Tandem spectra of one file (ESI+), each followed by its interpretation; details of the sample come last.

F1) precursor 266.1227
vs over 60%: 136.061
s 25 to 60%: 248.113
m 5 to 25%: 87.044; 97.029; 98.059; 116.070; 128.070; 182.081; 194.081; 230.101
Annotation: Likely formula C10H19NO7 ([M+H]+, ion C10H20NO7+). Confidence 0.85. Elutes at 18 s.
Peaks: 248.113 = C10H18NO6+ (loss of H2O) | 230.101 = C10H16NO5+ (loss of 2 H2O) | 194.081 = C10H12NO3+ (loss of H8O4) | 182.081 = C9H12NO3+ (loss of CH8O4) | 136.061 = C4H10NO4+ | 128.070 = C6H10NO2+ | 116.070 = C5H10NO2+ | 98.059 = C5H8NO+ | 97.029 = C5H5O2+ | 87.044 = C4H7O2+
Structure candidates for C10H19NO7 [M+H]+, most likely first: 1-[(3-carboxypropyl)amino]-1-deoxy-fructofuranose, O=C(O)CCCNCC1(O)OC(CO)C(O)C1O (0.19) | O=C(O)CCCNCC1(O)OCC(O)C(O)C1O (0.07) | O=CC(NCCCC(=O)O)C(O)C(O)C(O)CO (in silico) (0.04) | O=C(O)CCCNC1C(O)OC(CO)C(O)C1O (0.04) | something else (0.66)

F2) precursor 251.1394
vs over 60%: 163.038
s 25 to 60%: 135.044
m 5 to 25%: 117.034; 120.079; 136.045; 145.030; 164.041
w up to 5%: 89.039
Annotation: [M+H]+ of C13H18N2O3, probably Caffeoyl putrescin, NCCCCNC(=O)C=Cc1ccc(O)c(O)c1. Likely class: Cinnamic acids and derivatives. Confidence 0.88. Elutes at 51 s.
Peaks: 163.038 = C9H7O3+ caffeoyl acylium | 135.044 = C8H7O2+ | 117.034 = C8H5O+ | 89.039 = C7H5+
Structure candidates for C13H18N2O3 [M+H]+, most likely first: Caffeoyl putrescin, NCCCCNC(=O)C=Cc1ccc(O)c(O)c1 (0.88) | something else (0.12)

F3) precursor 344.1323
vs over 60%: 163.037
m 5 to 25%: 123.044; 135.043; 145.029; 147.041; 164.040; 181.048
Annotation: Likely formula C15H18O8 ([M+NH4]+, ion C15H22NO8+). Confidence 0.87. Elutes at 108 s.
Peaks: 181.048 = C9H9O4+ | 163.037 = C9H7O3+ | 145.029 = C9H5O2+ | 135.043 = C8H7O2+ | 123.044 = C7H7O2+

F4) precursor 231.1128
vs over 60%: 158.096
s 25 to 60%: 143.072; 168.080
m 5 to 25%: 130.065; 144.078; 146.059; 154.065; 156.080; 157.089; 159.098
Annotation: [M+H]+ of C13H14N2O2, probably Tetrahydroharman-3-carboxylic acid, CC1NC(C(=O)O)Cc2c1[nH]c1ccccc21. Confidence 0.73. Elutes at 114 s.
Peaks: 168.080 = C12H10N+ (loss of CH5NO2) | 158.096 = C11H12N+ (loss of C2H3NO2) | 156.080 = C11H10N+ (loss of C2H5NO2) | 154.065 = C11H8N+ (loss of C2H7NO2) | 146.059 = C9H8NO+ (loss of C4H7NO) | 130.065 = C9H8N+ indolylmethyl (quinolinium)
Structure candidates for C13H14N2O2 [M+H]+, most likely first: Tetrahydroharman-3-carboxylic acid, CC1NC(C(=O)O)Cc2c1[nH]c1ccccc21 (0.73) | CC1c2c([nH]c3ccccc23)CNC1C(=O)O (0.04) | something else (0.23)

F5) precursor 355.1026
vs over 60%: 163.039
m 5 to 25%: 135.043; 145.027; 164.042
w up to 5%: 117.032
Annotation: Tentatively Chlorogenic Acid, O=C(C=Cc1ccc(O)c(O)c1)OC1CC(O)(C(=O)O)CC(O)C1O (C16H18O9, [M+H]+). Likely class: Cinnamic acids and derivatives. Confidence 0.67. Elutes at 130 s.
Peaks: 163.039 = C9H7O3+ | 145.027 = C9H5O2+ | 135.043 = C8H7O2+
Structure candidates for C16H18O9 [M+H]+, most likely first: Chlorogenic Acid, O=C(C=Cc1ccc(O)c(O)c1)OC1CC(O)(C(=O)O)CC(O)C1O (0.67) | Cryptochlorogenic acid, O=C(C=Cc1ccc(O)c(O)c1)OC1C(O)CC(O)(C(=O)O)CC1O (0.04) | something else (0.29)

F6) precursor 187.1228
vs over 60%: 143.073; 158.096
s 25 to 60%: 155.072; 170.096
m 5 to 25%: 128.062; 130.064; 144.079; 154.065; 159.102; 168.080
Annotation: Tentatively Tetrahydroharman, CC1NCCc2c1[nH]c1ccccc21 (C12H14N2, [M+H]+). Confidence 0.63. Elutes at 179 s.
Peaks: 170.096 = C12H12N+ (loss of NH3) | 158.096 = C11H12N+ (loss of CH3N) | 130.064 = C9H8N+ (loss of C3H7N)
Structure candidates for C12H14N2 [M+H]+, most likely first: Tetrahydroharman, CC1NCCc2c1[nH]c1ccccc21 (0.63) | 1-methyl-2,3,4,5-tetrahydro-1H-pyrido[4,3-b]indole, CC1NCCc2[nH]c3ccccc3c21 (0.06) | something else (0.31)

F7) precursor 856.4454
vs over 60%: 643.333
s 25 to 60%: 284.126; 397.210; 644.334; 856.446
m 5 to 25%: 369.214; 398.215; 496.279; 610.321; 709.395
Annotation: Likely formula C37H61N9O14 ([M+H]+, ion C37H62N9O14+). This scan alone may not settle the call. Confidence 0.75. Elutes at 214 s.

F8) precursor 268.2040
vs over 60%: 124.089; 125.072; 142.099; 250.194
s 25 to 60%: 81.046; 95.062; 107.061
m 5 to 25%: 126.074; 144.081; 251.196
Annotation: Tentatively CCCCCCCC(=O)NC(CO)Cc1cnc[nH]1 (C14H25N3O2, [M+H]+). Confidence 0.64. Elutes at 231 s.
Peaks: 250.194 = C14H24N3O+ (loss of H2O) | 144.081 = C10H10N+ | 142.099 = C6H12N3O+ | 125.072 = C6H9N2O+ | 107.061 = C6H7N2+ | 95.062 = C5H7N2+ | 81.046 = C4H5N2+
Structure candidates for C14H25N3O2 [M+H]+, most likely first: CCCCCCCC(=O)NC(CO)Cc1cnc[nH]1 (0.64) | something else (0.36)

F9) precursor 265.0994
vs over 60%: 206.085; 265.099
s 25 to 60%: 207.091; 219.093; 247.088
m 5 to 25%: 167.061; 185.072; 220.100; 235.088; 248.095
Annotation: [M+H]+ of C16H12N2O2, probably Perlolyrine, OCc1ccc(-c2nccc3c2[nH]c2ccccc23)o1. Confidence 0.74. Elutes at 236 s.
Peaks: 265.099 = C16H13N2O2+ precursor | 247.088 = C16H11N2O+ (loss of H2O) | 235.088 = C15H11N2O+ (loss of CH2O) | 219.093 = C15H11N2+ (loss of CH2O2) | 185.072 = C11H9N2O+ (loss of C5H4O) | 167.061 = C11H7N2+ (loss of C5H6O2)
Structure candidates for C16H12N2O2 [M+H]+, most likely first: Perlolyrine, OCc1ccc(-c2nccc3c2[nH]c2ccccc23)o1 (0.74) | something else (0.26)

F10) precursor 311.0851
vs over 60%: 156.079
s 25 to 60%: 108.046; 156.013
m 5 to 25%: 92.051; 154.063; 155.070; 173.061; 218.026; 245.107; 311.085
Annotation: Tentatively Sulfadimethoxine, COc1cc(NS(=O)(=O)c2ccc(N)cc2)nc(OC)n1 (C12H14N4O4S, [M+H]+). This scan alone may not settle the call. Confidence 0.67. Elutes at 261 s.
Peaks: 218.026 = C11H8NO2S+ (loss of CH7N3O2) | 155.070 = C8H11O3+ | 108.046 = C6H6NO+ | 92.051 = C6H6N+
Structure candidates for C12H14N4O4S [M+H]+, most likely first: Sulfadimethoxine, COc1cc(NS(=O)(=O)c2ccc(N)cc2)nc(OC)n1 (0.67) | sulphamoprine, COc1cc(OC)nc(NS(=O)(=O)c2ccc(N)cc2)n1 (0.08) | Sulfadoxine, COc1ncnc(NS(=O)(=O)c2ccc(N)cc2)c1OC (0.04) | something else (0.21)

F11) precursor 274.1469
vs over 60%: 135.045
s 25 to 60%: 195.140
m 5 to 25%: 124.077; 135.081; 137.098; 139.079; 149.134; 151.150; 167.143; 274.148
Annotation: Best ion formula, uncertain: C16H20NO3+. This scan alone may not settle the call. Confidence 0.80. Elutes at 331 s.
Peaks: 149.134 = C11H17+ | 135.081 = C9H11O+ | 135.045 = C8H7O2+ | 124.077 = C7H10NO+

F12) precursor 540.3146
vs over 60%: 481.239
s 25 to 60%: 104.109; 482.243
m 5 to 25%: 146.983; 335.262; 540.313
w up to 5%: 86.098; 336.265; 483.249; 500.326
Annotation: Composition C26H48NNaO7P+; not identified further. Elutes at 390 s.

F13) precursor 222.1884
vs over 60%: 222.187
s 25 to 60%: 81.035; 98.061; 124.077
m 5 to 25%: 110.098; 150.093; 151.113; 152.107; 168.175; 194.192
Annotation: Probably FA 10:2 amide of pyrrolidine, C14H23NO, as [M+H]+. Confidence 0.81. Elutes at 395 s.
Peaks: 222.187 = C14H24NO+ precursor | 194.192 = C13H24N+ (loss of CO) | 168.175 = C11H22N+ (loss of C3H2O) | 152.107 = C9H14NO+ (loss of C5H10) | 151.113 = C10H15O+ (loss of C4H9N) | 150.093 = C9H12NO+ (loss of C5H12) | 124.077 = C7H10NO+ (loss of C7H14) | 110.098 = C7H12N+ | 98.061 = C5H8NO+ | 81.035 = C5H5O+

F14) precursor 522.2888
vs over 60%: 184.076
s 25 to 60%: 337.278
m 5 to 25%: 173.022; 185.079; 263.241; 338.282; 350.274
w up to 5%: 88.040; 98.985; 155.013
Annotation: Tentatively the lipid LPS 18:2 (C24H44NO9P, [M+H]+). Confidence 0.66. Elutes at 400 s.
Peaks: 184.076 = C12H10NO+ | 98.985 = H4O4P+

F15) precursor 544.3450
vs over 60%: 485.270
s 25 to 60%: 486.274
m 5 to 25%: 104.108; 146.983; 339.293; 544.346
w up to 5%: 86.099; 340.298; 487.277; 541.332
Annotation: Composition C26H52NNaO7P+; not identified further. Elutes at 431 s.

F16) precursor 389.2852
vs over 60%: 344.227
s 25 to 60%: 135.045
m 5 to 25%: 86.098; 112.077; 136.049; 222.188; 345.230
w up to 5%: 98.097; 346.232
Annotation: Best ion formula, uncertain: C23H37N2O3+. This scan alone may not settle the call. Some main peaks are unassigned, so the spectrum may be mixed. Elutes at 443 s.

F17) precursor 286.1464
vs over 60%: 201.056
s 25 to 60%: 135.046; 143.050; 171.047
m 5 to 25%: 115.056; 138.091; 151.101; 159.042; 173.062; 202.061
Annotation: Best ion formula, uncertain: C17H20NO3+. This scan alone may not settle the call. Confidence 0.88. Elutes at 512 s.
Peaks: 201.056 = C12H9O3+ (loss of C5H11N) | 143.050 = C10H7O+ | 138.091 = C8H12NO+ | 115.056 = C9H7+

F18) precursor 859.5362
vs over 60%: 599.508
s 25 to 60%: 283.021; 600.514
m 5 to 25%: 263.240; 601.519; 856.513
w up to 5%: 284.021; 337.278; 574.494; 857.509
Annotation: Tentatively the lipid PI 36:4 (C45H79O13P, [M+H]+). Confidence 0.59. Elutes at 527 s.
Peaks: 599.508 = C39H67O4+ | 263.240 = C18H31O+

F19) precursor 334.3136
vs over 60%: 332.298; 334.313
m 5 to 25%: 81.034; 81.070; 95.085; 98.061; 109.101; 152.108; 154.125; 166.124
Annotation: Composition C22H40NO+; not identified further. Elutes at 546 s.

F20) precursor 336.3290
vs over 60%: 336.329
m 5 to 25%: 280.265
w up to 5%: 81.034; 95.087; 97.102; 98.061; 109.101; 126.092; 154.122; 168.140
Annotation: Probably FA 18:2 amide of isobutylamine, C22H41NO, as [M+H]+. This scan alone may not settle the call. Confidence 0.84. Elutes at 571 s.
Peaks: 336.329 = C22H42NO+ precursor | 280.265 = C18H34NO+ (loss of C4H8) | 168.140 = C10H18NO+ | 154.122 = C9H16NO+ | 126.092 = C7H12NO+ | 109.101 = C8H13+ | 98.061 = C5H8NO+ | 97.102 = C7H13+ | 95.087 = C7H11+ | 81.034 = C5H5O+

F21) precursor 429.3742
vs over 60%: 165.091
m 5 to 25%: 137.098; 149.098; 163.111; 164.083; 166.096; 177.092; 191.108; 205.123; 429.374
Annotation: Likely formula C29H48O2 ([M+H]+, ion C29H49O2+). Confidence 0.73. Elutes at 612 s.
Peaks: 429.374 = C29H49O2+ precursor | 205.123 = C13H17O2+ | 191.108 = C12H15O2+ | 177.092 = C11H13O2+ | 165.091 = C10H13O2+ | 163.111 = C11H15O+ | 149.098 = C10H13O+ | 137.098 = C9H13O+
Structure candidates for C29H48O2 [M+H]+, most likely first: C=C(C)CCCC(C)CCCC(C)CCCC1(C)CCc2c(C)c(O)c(C)c(C)c2O1 (0.30) | C=C(C)C(CCC(C)CCCC(C)C)CCC1(C)CCc2c(C)c(O)c(C)c(C)c2O1 (0.03) | something else (0.67)

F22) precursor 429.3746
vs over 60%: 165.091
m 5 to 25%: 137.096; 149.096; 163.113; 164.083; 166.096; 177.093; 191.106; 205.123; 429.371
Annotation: Likely formula C29H48O2 ([M+H]+, ion C29H49O2+). Confidence 0.74. Elutes at 650 s.
Peaks: 429.371 = C29H49O2+ precursor | 205.123 = C13H17O2+ | 191.106 = C12H15O2+ | 177.093 = C11H13O2+ | 165.091 = C10H13O2+ | 163.113 = C11H15O+ | 149.096 = C10H13O+ | 137.096 = C9H13O+
Structure candidates for C29H48O2 [M+H]+, most likely first: C=C(C)CCCC(C)CCCC(C)CCCC1(C)CCc2c(C)c(O)c(C)c(C)c2O1 (0.30) | C=C(C)C(CCC(C)CCCC(C)C)CCC1(C)CCc2c(C)c(O)c(C)c(C)c2O1 (0.03) | something else (0.67)

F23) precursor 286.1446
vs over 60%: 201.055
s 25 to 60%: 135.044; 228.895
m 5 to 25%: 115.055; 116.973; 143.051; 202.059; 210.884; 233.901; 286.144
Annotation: Composition C17H20NO3+; not identified further. Elutes at 705 s.

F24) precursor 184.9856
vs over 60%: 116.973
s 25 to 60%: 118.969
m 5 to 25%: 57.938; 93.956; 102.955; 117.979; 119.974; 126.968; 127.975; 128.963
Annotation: Likely inorganic or metal-containing ion. Confidence 0.80. Elutes at 706 s.

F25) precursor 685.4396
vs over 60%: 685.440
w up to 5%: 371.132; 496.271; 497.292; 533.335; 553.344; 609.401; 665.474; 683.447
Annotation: [M+Na]+ of C42H63O4P, probably Tris(2,4-di-tert-butylphenyl)phosphate, CC(C)(C)c1ccc(OP(=O)(Oc2ccc(C(C)(C)C)cc2C(C)(C)C)Oc2ccc(C(C)(C)C)cc2C(C)(C)C)c(C(C)(C)C)c1. This ion alone may not settle the call. Confidence 0.75. Elutes at 707 s.

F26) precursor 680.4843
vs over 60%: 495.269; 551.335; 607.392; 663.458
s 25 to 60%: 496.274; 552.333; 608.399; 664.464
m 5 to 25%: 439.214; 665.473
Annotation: [M+NH4]+ of C42H63O4P, probably Tris(2,4-di-tert-butylphenyl)phosphate, CC(C)(C)c1ccc(OP(=O)(Oc2ccc(C(C)(C)C)cc2C(C)(C)C)Oc2ccc(C(C)(C)C)cc2C(C)(C)C)c(C(C)(C)C)c1. Confidence 0.80. Elutes at 708 s.
Peaks: 663.458 = C42H64O4P+ (loss of NH3) | 607.392 = C38H56O4P+ (loss of C4H11N) | 495.269 = C30H40O4P+
Structure candidates for C42H63O4P [M+NH4]+, most likely first: Tris(2,4-di-tert-butylphenyl)phosphate, CC(C)(C)c1ccc(OP(=O)(Oc2ccc(C(C)(C)C)cc2C(C)(C)C)Oc2ccc(C(C)(C)C)cc2C(C)(C)C)c(C(C)(C)C)c1 (0.80) | something else (0.20)

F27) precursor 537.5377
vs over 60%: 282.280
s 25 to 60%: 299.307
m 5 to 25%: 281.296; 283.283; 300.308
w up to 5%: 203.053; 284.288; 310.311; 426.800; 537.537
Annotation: [M+H]+ of C34H68N2O2; a weak lead is N-[2-(hexadecanoylamino)ethyl]hexadecanamide, CCCCCCCCCCCCCCCC(=O)NCCNC(=O)CCCCCCCCCCCCCCC or something close to it. Confidence 0.65. Elutes at 715 s.
Peaks: 537.537 = C34H69N2O2+ precursor | 299.307 = C18H39N2O+ | 282.280 = C18H36NO+ | 281.296 = C18H37N2+
Structure candidates for C34H68N2O2 [M+H]+, most likely first: N-[2-(hexadecanoylamino)ethyl]hexadecanamide, CCCCCCCCCCCCCCCC(=O)NCCNC(=O)CCCCCCCCCCCCCCC (0.65) | something else (0.35)

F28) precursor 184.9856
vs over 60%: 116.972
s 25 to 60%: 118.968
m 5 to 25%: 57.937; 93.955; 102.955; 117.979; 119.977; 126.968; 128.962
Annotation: Likely inorganic or metal-containing ion. Confidence 0.80. Elutes at 739 s.

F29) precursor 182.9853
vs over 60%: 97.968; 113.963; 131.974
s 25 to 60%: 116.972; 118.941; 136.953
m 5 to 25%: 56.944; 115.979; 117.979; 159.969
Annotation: Likely inorganic or metal-containing ion. Confidence 0.80. Elutes at 802 s.

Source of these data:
Source given for the study: food metagenome
Acquired on: maXis
Preparation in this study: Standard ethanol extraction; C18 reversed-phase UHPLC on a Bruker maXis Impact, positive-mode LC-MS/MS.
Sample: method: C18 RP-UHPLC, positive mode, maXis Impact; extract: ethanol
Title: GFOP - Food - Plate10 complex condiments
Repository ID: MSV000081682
